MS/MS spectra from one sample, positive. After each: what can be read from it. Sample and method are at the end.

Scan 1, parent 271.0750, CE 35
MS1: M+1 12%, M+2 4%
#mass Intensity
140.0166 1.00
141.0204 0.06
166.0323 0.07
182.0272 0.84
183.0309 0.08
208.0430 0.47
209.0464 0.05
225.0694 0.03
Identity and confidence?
Likely 3-(Cystein-S-yl)paracetamol, CC(=O)Nc1ccc(O)c(SCC(N)C(=O)O)c1 (C11H14N2O4S, [M+H]+). Class: Carboxylic acids and derivatives. Confidence 0.76. RT = 189 s.
Annotated peaks: 140.0166 C6H6NOS+ (loss of C5H9NO3); 166.0323 C8H8NOS+ (loss of C3H7NO3); 182.0272 C8H8NO2S+ from *Sc1cc(NC(C)=O)ccc1O; 208.0430 C10H10NO2S+ (loss of CH5NO2)
Ranked candidates for C11H14N2O4S [M+H]+: 3-(Cystein-S-yl)paracetamol, CC(=O)Nc1ccc(O)c(SCC(N)C(=O)O)c1: 76%; not listed: 24%

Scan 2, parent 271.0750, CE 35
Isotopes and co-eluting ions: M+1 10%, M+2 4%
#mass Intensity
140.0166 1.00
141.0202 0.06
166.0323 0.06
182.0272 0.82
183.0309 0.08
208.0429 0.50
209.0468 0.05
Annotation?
Likely 3-(Cystein-S-yl)paracetamol, CC(=O)Nc1ccc(O)c(SCC(N)C(=O)O)c1 (C11H14N2O4S, [M+H]+). Class: Carboxylic acids and derivatives. Confidence 0.76. RT = 190 s.
Annotated peaks: 140.0166 C6H6NOS+ (loss of C5H9NO3); 166.0323 C8H8NOS+ (loss of C3H7NO3); 182.0272 C8H8NO2S+ from *Sc1cc(NC(C)=O)ccc1O; 208.0429 C10H10NO2S+ (loss of CH5NO2)
Ranked candidates for C11H14N2O4S [M+H]+: 3-(Cystein-S-yl)paracetamol, CC(=O)Nc1ccc(O)c(SCC(N)C(=O)O)c1: 76%; not listed: 24%

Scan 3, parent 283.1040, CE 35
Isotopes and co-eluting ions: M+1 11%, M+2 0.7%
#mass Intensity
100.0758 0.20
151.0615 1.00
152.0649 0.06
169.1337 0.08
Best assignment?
Likely formula C11H14N4O5 ([M+H]+, ion C11H15N4O5+). Confidence 0.85. RT = 189 s.
Annotated peaks: 100.0758 C5H10NO+ (loss of C6H5N3O4); 151.0615 C6H7N4O+ (loss of C5H8O4)

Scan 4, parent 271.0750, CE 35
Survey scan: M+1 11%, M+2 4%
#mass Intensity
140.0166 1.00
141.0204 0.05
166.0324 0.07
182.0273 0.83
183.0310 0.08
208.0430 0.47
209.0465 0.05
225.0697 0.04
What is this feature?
Likely 3-(Cystein-S-yl)paracetamol, CC(=O)Nc1ccc(O)c(SCC(N)C(=O)O)c1 (C11H14N2O4S, [M+H]+). Class: Carboxylic acids and derivatives. Confidence 0.76. RT = 191 s.
Annotated peaks: 140.0166 C6H6NOS+ (loss of C5H9NO3); 166.0324 C8H8NOS+ (loss of C3H7NO3); 182.0273 C8H8NO2S+ from *Sc1cc(NC(C)=O)ccc1O; 208.0430 C10H10NO2S+ (loss of CH5NO2)
Ranked candidates for C11H14N2O4S [M+H]+: 3-(Cystein-S-yl)paracetamol, CC(=O)Nc1ccc(O)c(SCC(N)C(=O)O)c1: 76%; not listed: 24%

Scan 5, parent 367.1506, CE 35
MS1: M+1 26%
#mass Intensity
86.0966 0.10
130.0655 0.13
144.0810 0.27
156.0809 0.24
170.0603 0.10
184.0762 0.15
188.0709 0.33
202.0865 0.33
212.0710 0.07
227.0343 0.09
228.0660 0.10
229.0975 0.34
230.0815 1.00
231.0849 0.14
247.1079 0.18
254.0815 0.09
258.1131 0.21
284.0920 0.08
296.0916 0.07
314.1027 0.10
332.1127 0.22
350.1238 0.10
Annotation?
[M+H]+ of C17H22N2O7; probably 1-beta-D-Glucopyranosyl-L-tryptophan, NC(Cc1cn(C2OC(CO)C(O)C(O)C2O)c2ccccc12)C(=O)O or a near isomer. Confidence 0.74. RT = 190 s.
Annotated peaks: 86.0966 C5H12N+; 130.0655 C9H8N+; 144.0810 C10H10N+; 156.0809 C11H10N+; 170.0603 C11H8NO+ (loss of C6H15NO6); 184.0762 C12H10NO+ (loss of C5H13NO6); 188.0709 C11H10NO2+ (loss of C6H13NO5); 202.0865 C12H12NO2+ (loss of C5H11NO5); 229.0975 C13H13N2O2+ (loss of C4H10O5); 230.0815 C13H12NO3+ (loss of C4H11NO4); 247.1079 C13H15N2O3+ (loss of C4H8O4); 254.0815 C15H12NO3+ (loss of C2H11NO4); 258.1131 C15H16NO3+ (loss of C2H7NO4); 284.0920 C16H14NO4+ (loss of CH9NO3); 296.0916 C17H14NO4+ (loss of H9NO3); 314.1027 C17H16NO5+ (loss of 2 H2O + NH3); 332.1127 C17H18NO6+ (loss of H2O + NH3); 350.1238 C17H20NO7+ (loss of NH3)
Ranked candidates for C17H22N2O7 [M+H]+: Tryptophan 2-C-mannoside, NC(Cc1c(C2OC(CO)C(O)C(O)C2O)[nH]c2ccccc12)C(=O)O: 30%; O=C(O)C1Cc2c([nH]c3ccccc23)C(C(O)C(O)C(O)C(O)CO)N1: 12%; 1-beta-D-Glucopyranosyl-L-tryptophan, NC(Cc1cn(C2OC(CO)C(O)C(O)C2O)c2ccccc12)C(=O)O: 10%; not listed: 48%

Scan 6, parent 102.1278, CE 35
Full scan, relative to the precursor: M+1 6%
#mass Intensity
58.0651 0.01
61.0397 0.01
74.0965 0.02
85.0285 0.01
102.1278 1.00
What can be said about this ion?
Likely formula C6H15N ([M+H]+, ion C6H16N+). Class: Organonitrogen compounds. Confidence 0.78. RT = 190 s.
Annotated peaks: 58.0651 C3H8N+ (loss of C3H8); 74.0965 C4H12N+ (loss of C2H4); 102.1278 precursor
Ranked candidates for C6H15N [M+H]+: Triethylamine, CCN(CC)CC: 49%; hexylamine, CCCCCCN: 16%; not listed: 35%

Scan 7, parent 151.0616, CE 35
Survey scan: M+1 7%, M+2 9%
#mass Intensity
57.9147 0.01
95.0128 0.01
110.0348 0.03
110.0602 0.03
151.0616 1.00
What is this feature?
The ion is C6H7N4O+. A better scan would help confirm this. RT = 190 s

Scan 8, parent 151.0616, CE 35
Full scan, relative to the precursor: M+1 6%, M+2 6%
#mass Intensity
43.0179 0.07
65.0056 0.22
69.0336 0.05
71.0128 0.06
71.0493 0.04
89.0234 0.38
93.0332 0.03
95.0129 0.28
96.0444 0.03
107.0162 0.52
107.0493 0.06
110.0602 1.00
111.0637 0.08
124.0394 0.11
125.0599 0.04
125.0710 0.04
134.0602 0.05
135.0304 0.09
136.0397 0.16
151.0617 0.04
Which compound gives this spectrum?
Ion formula probably C6H7N4O+. A better scan would help confirm this. RT = 190 s

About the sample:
Acquired on: Thermo Orbitrap Exploris 480
Study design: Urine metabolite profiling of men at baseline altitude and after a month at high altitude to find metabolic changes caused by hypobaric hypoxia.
Sample metadata: run type: pooled QC; chromatography: Reversed phase; ACQUITY UPLC HSS C18 (100 x 2.1mm,1.8um); material: Urine
Project: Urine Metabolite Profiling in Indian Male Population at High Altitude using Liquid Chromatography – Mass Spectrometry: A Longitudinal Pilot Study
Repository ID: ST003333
